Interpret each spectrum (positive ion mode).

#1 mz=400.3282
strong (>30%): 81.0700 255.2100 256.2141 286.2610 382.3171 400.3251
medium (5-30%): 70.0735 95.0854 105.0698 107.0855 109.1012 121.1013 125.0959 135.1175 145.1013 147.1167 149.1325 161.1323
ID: Tentative composition C27H43O2+. What was isolated is the M+1 isotope of that ion. It comes off at 12.0 min.

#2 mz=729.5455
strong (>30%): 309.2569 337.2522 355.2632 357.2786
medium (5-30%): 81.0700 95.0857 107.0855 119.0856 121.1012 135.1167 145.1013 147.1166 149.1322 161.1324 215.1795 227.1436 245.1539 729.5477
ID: Candidate ion formulas, none certain: C48H73O5+ 0.70; C41H78O8P+ 0.10. Top candidate: [M+H]+ of C48H72O5. Assuming C48H73O5+: fragment formulas: 357.2786 C24H37O2+, 355.2632 C24H35O2+, 337.2522 C24H33O+, 309.2569 C23H33+, 245.1539 C16H21O2+, 227.1436 C16H19O+, 215.1795 C16H23+, 161.1324 C12H17+, 149.1322 C11H17+, 147.1166 C11H15+, 145.1013 C11H13+, 119.0856 C9H11+, 107.0855 C8H11+, 95.0857 C7H11+, 81.0700 C6H9+. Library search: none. It comes off at 12.1 min.

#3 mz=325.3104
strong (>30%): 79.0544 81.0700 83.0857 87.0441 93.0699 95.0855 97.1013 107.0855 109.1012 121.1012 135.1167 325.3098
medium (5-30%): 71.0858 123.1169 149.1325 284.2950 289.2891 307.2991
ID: Tentatively the lipid FA 21:1 (C21H40O2, [M+H]+). It comes off at 12.1 min.
Peak formulas, by exact mass: 71.0858 C5H11+; 79.0544 C6H7+; 81.0700 C6H9+; 83.0857 C6H11+; 87.0441 C4H7O2+; 93.0699 C7H9+; 95.0855 C7H11+; 97.1013 C7H13+; 107.0855 C8H11+; 109.1012 C8H13+; 149.1325 C11H17+; 289.2891 C21H37+ (loss of 2 H2O); 307.2991 C21H39O+ (loss of H2O); 325.3098 precursor

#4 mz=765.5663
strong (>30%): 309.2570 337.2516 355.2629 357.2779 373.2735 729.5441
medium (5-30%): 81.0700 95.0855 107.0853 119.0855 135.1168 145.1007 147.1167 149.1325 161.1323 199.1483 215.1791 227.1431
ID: Tentative composition C48H77O7+. It comes off at 12.1 min.
Candidates for C48H76O7 [M+H]+, with the chance of each: CC(CCC(=O)OC1CCC2(C)C(CCC3C2CC(O)C2(C)C(C(C)CCC(=O)O)CCC32)C1)C1CCC2C3CCC4CC(O)CCC4(C)C3CC(=O)C12C, p=0.15; CC(CCC(=O)O)C1CCC2C3C(O)CC4CC(OC(=O)CCC(C)C5CCC6C7CCC8CC(O)CCC8(C)C7CC(=O)C56C)CCC4(C)C3CCC12C (in silico), p=0.04; other, p=0.81
Peak formulas, by exact mass: 81.0700 C6H9+; 95.0855 C7H11+; 107.0853 C8H11+; 119.0855 C9H11+; 145.1007 C11H13+; 147.1167 C11H15+; 149.1325 C11H17+; 161.1323 C12H17+; 199.1483 C15H19+; 215.1791 C16H23+; 227.1431 C16H19O+; 309.2570 C23H33+; 337.2516 C24H33O+; 355.2629 C24H35O2+; 357.2779 C24H37O2+; 373.2735 C24H37O3+; 729.5441 C48H73O5+ (loss of 2 H2O)

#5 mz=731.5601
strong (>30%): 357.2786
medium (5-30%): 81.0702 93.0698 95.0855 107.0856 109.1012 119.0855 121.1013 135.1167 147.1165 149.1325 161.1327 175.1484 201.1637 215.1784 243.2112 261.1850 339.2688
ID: Candidate ion formulas, none certain: C48H75O5+ 0.50; C41H80O8P+ 0.46. Top candidate: [M+H]+ of C48H74O5. Assuming C48H75O5+: peaks explained: 357.2786 C24H37O2+, 339.2688 C24H35O+, 261.1850 C17H25O2+, 243.2112 C18H27+, 215.1784 C16H23+, 201.1637 C15H21+, 175.1484 C13H19+, 161.1327 C12H17+, 149.1325 C11H17+, 147.1165 C11H15+, 119.0855 C9H11+, 109.1012 C8H13+, 107.0856 C8H11+, 95.0855 C7H11+, 93.0698 C7H9+, 81.0702 C6H9+. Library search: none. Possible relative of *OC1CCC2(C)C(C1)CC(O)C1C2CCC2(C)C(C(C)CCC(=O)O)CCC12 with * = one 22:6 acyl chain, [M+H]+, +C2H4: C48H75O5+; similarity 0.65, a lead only. It comes off at 12.1 min.

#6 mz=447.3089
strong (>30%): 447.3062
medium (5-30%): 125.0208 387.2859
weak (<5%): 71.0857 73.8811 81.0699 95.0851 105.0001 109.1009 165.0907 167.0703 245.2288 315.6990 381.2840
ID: By mass alone: 167.0703 C9H11O3+, 109.1009 C8H13+, 95.0851 C7H11+, 81.0699 C6H9+, 71.0857 C5H11+. Formula: undetermined. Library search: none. It comes off at 12.2 min.

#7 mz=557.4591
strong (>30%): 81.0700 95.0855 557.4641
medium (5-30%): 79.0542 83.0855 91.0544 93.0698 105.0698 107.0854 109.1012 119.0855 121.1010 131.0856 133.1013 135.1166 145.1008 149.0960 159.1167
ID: Candidate ion formulas, none certain: C33H65O4S+ 0.79. Top candidate: [M+H]+ of C33H64O4S. Assuming C33H65O4S+: fragment formulas: 159.1167 C12H15+, 149.0960 C10H13O+, 145.1008 C11H13+, 131.0856 C10H11+, 119.0855 C9H11+, 109.1012 C8H13+, 107.0854 C8H11+, 105.0698 C8H9+, 95.0855 C7H11+, 93.0698 C7H9+, 91.0544 C7H7+, 83.0855 C6H11+, 81.0700 C6H9+, 79.0542 C6H7+. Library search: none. It comes off at 12.2 min.

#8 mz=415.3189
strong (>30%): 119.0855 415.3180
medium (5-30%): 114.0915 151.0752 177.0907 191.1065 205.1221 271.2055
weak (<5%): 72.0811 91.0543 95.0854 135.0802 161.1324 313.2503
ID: By mass alone: 119.0855 C9H11+, 114.0915 C6H12NO+. Formula: undetermined. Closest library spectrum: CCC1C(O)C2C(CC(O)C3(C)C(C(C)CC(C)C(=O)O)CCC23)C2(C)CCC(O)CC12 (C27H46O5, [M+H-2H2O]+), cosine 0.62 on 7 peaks; too weak to name it. It comes off at 12.4 min.

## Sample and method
Listed for the study as a whole: Homo sapiens, Solanum lycopersicum
Acquired on: Q Exactive
Study design: Benchmark dataset of mixtures of four extracts (human serum reference material, two human fecal samples, tomato seedling) combined at defined ratios. Runs were acquired on a Q Exactive under three chromatographic conditions to test ordination methods on gradients of sample proportions.
Extract: 70/30 methanol/water, SPE
Group: mixture percent fecal 1_fecal 2_tomato_serum: 100_0_0_0
Material: human fecal extract
Method: C18 chromatography, positive mode, Q Exactive
Title: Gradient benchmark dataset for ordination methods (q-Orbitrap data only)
